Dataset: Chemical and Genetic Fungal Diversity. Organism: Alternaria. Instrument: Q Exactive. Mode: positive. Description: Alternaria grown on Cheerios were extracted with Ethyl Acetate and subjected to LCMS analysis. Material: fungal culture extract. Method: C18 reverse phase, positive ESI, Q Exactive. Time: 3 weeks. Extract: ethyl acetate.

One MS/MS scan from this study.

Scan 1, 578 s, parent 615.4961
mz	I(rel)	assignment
55.0545	10	C4H7+
57.0701	8	C4H9+
67.0542	27	C5H7+
69.0698	16	C5H9+
79.0541	9	C6H7+
81.0697	38	C6H9+
83.0853	15	C6H11+
93.0697	17	C7H9+
95.0853	40	C7H11+
97.1010	12	C7H13+
105.0696	12	C8H9+
107.0853	18	C8H11+
109.1010	28	C8H13+
119.0854	14	C9H11+
121.1010	19	C9H13+
123.1166	12	C9H15+
131.0853	9	C10H11+
133.1009	19	C10H13+
135.1166	17	C10H15+
145.1010	11	C11H13+
147.1167	13	C11H15+
149.1323	13	C11H17+
159.1161	8	C12H15+
161.1322	10	C12H17+
163.1478	9	C12H19+
173.1324	9	C13H17+
175.1477	9	C13H19+
177.0879	42
207.0985	33
261.2213	11	C18H29O+
283.1513	8
335.2581	11	C21H35O3+
337.2733	12	C21H37O3+
523.4520	8
597.4871	11	C39H65O4+ (loss of H2O)
615.4952	100	C39H67O5+ precursor
Call: Ion formula C39H67O5+; adduct and structure open. Class: Glycerolipids. This scan alone may not settle the call.
